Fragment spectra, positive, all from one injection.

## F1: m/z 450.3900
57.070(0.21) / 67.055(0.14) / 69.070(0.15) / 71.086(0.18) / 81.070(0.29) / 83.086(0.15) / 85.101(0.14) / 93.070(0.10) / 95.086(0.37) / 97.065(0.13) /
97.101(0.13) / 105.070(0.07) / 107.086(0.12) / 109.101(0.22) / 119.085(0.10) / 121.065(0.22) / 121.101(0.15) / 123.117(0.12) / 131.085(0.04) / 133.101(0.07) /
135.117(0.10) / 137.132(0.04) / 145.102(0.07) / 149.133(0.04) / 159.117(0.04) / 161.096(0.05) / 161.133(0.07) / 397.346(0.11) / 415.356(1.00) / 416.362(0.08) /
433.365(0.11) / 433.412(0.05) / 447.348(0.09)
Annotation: Neutral losses: NH3 to 433.365. Low-mass fragments fit 161.133 C12H17+, 145.102 C11H13+, 123.117 C9H15+, 119.085 C9H11+, 109.101 C8H13+, 107.086 C8H11+, 105.070 C8H9+, 97.101 C7H13+, 95.086 C7H11+, 93.070 C7H9+, 85.101 C6H13+, 83.086 C6H11+, 81.070 C6H9+, 71.086 C5H11+, 69.070 C5H9+, 67.055 C5H7+, 57.070 C4H9+. It comes off at 6.0 min.

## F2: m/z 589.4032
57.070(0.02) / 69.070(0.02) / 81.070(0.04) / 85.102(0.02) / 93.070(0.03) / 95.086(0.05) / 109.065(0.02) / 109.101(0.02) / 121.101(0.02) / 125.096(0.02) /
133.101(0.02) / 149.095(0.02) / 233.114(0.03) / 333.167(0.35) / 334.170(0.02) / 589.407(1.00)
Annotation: Low-mass fragments fit 109.101 C8H13+, 95.086 C7H11+, 93.070 C7H9+, 81.070 C6H9+, 69.070 C5H9+, 57.070 C4H9+. It comes off at 6.0 min.

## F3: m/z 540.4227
57.070(0.11) C4H9+ / 67.055(0.07) C5H7+ / 71.086(0.07) C5H11+ / 81.070(0.46) C6H9+ / 83.086(0.12) C6H11+ / 93.070(0.12) C7H9+ / 95.049(0.12) C6H7O+ / 95.086(0.22) C7H11+ / 97.065(0.08) C6H9O+ / 97.101(0.07) C7H13+ /
99.044(0.12) C5H7O2+ / 102.091(0.28) C5H12NO+ / 107.085(0.09) C8H11+ / 109.065(0.07) C7H9O+ / 109.101(0.18) C8H13+ / 111.080(0.14) C7H11O+ / 119.086(0.08) C9H11+ / 121.101(0.14) / 123.080(0.09) / 123.117(0.43) C9H15+ /
125.060(0.08) C7H9O2+ / 131.085(0.08) C10H11+ / 133.101(0.07) / 135.117(0.07) / 137.096(0.08) C9H13O+ / 139.075(0.08) C8H11O2+ / 145.101(0.07) C11H13+ / 149.096(0.18) / 163.112(0.12) C11H15O+ / 167.107(0.16) C10H15O2+ /
191.107(0.13) C12H15O2+ / 209.117(0.47) C12H17O3+ / 283.263(0.53) C18H35O2+ / 340.321(1.00) C21H42NO2+ / 505.387(0.26) C31H53O5+ loss of H2O + NH3 / 540.423(0.35) C31H58NO6+ (precursor)
Annotation: Likely formula C31H57NO6 ([M+H]+, ion C31H58NO6+). This scan alone may not settle the call. (p = 0.76). It comes off at 6.1 min.
Ranked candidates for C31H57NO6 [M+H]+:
0.16 CCCCCCCCCCCCCCCC(=O)OCCN1C(C)(C)CC(OC(=O)CCC(=O)O)CC1(C)C (in silico)
0.84 none of these

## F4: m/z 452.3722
69.070(0.04) C5H9+ / 81.070(0.10) C6H9+ / 93.070(0.09) C7H9+ / 95.086(0.04) C7H11+ / 97.028(0.09) C5H5O2+ / 105.070(0.06) C8H9+ / 107.086(0.17) C8H11+ / 111.044(1.00) C6H7O2+ / 121.101(0.05) / 133.101(0.38) /
135.117(0.06) / 143.086(0.06) C11H11+ / 151.112(0.05) C10H15O+ / 161.096(0.56) C11H13O+ / 179.107(0.47) C11H15O2+
Annotation: Ion formula probably C27H50NO4+. (p = 0.59). It comes off at 6.1 min.

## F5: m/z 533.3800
57.070(0.03) C4H9+ / 59.050(0.06) C3H7O+ / 71.086(0.03) C5H11+ / 73.029(0.01) C3H5O2+ / 81.070(0.05) C6H9+ / 83.086(0.01) C6H11+ / 85.102(0.01) C6H13+ / 87.044(0.04) C4H7O2+ / 89.060(0.03) / 93.070(0.01) C7H9+ /
95.085(0.04) C7H11+ / 97.065(0.01) C6H9O+ / 99.044(0.03) C5H7O2+ / 103.075(0.25) C5H11O2+ / 104.079(0.01) / 105.070(0.01) C8H9+ / 107.086(0.02) C8H11+ / 109.065(0.03) C7H9O+ / 109.101(0.02) C8H13+ / 111.081(0.01) C7H11O+ /
121.101(0.02) / 123.080(0.01) / 125.096(0.01) / 145.100(0.01) / 163.112(0.01) C11H15O+ / 249.110(0.02) C12H18NaO4+ / 447.346(0.01) / 533.381(1.00) C30H54NaO6+ (precursor)
Annotation: Likely formula C30H54O6 ([M+Na]+, ion C30H54NaO6+). Another ion of the same compound would help confirm this. (p = 0.89). It comes off at 6.1 min.

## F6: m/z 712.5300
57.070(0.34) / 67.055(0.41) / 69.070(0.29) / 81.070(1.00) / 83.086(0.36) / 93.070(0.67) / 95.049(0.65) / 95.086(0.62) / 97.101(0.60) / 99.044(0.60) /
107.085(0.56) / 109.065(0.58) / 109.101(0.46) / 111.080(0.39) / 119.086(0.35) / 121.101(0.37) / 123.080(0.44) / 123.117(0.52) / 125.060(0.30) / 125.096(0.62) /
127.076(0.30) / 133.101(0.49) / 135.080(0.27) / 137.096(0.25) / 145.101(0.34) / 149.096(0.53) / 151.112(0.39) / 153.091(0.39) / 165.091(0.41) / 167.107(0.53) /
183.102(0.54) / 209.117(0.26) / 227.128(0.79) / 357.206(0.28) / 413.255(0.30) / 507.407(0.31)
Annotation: Low-mass fragments fit 151.112 C10H15O+, 145.101 C11H13+, 127.076 C7H11O2+, 125.060 C7H9O2+, 123.117 C9H15+, 119.086 C9H11+, 109.101 C8H13+, 107.085 C8H11+, 97.101 C7H13+, 95.086 C7H11+, 93.070 C7H9+, 83.086 C6H11+, 81.070 C6H9+, 69.070 C5H9+, 67.055 C5H7+, 57.070 C4H9+. Candidate ion formulas, none certain: C47H70NO4+ (100% of fragment height); C40H75NO7P+ (100% of fragment height). It comes off at 6.1 min.

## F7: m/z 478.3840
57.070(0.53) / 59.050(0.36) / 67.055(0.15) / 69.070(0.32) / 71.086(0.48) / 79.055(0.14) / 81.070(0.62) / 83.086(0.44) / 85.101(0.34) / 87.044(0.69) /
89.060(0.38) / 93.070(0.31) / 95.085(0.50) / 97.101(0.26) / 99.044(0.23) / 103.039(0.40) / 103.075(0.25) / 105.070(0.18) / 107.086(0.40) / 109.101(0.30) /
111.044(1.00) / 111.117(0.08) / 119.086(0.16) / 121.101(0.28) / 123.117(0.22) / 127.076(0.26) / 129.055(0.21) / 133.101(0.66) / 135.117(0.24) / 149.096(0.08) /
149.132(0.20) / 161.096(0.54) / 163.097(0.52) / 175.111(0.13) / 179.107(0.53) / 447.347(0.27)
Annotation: Low-mass fragments fit 149.132 C11H17+, 127.076 C7H11O2+, 123.117 C9H15+, 119.086 C9H11+, 111.117 C8H15+, 109.101 C8H13+, 107.086 C8H11+, 105.070 C8H9+, 103.039 C4H7O3+, 97.101 C7H13+, 95.085 C7H11+, 93.070 C7H9+, 89.060 C4H9O2+, 87.044 C4H7O2+, 85.101 C6H13+, 83.086 C6H11+, 81.070 C6H9+, 79.055 C6H7+, 71.086 C5H11+, 69.070 C5H9+, 67.055 C5H7+, 59.050 C3H7O+, 57.070 C4H9+. Often a marker: 89.060 (polyethylene glycol unit); isomers are possible. It comes off at 6.1 min.

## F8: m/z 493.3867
57.070(0.07) C4H9+ / 67.055(0.04) C5H7+ / 71.086(0.06) C5H11+ / 81.070(0.24) C6H9+ / 85.101(0.04) C6H13+ / 93.070(0.06) C7H9+ / 95.086(0.10) C7H11+ / 97.065(0.06) C6H9O+ / 99.044(0.06) C5H7O2+ / 101.023(0.06) C4H5O3+ /
101.060(0.09) C5H9O2+ / 107.086(0.10) C8H11+ / 109.101(0.22) C8H13+ / 119.086(0.05) C9H11+ / 121.065(0.04) C8H9O+ / 121.101(0.12) / 125.060(0.22) C7H9O2+ / 131.086(0.09) C10H11+ / 135.117(0.07) / 145.101(0.08) C11H13+ /
149.096(0.34) / 163.112(0.18) C11H15O+ / 167.107(0.08) C10H15O2+ / 173.096(0.05) C12H13O+ / 181.122(0.04) C11H17O2+ / 191.107(0.24) C12H15O2+ / 209.117(1.00) C12H17O3+ / 493.389(0.32) C30H53O5+ (precursor)
Annotation: Ion formula probably C30H53O5+. Another ion of the same compound would help confirm this. (p = 0.58). It comes off at 6.1 min.

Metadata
Organism or sample type: Homo sapiens
MS platform: Q Exactive
Preparation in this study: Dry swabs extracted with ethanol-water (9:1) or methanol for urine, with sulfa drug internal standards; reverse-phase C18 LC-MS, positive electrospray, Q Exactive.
Method: C18 positive ESI, Q Exactive
Extract: ethanol-water (9:1)
Material: vagina
Clinical group: healthy
Dataset: Amerindians UrbanizationGradient
Accession: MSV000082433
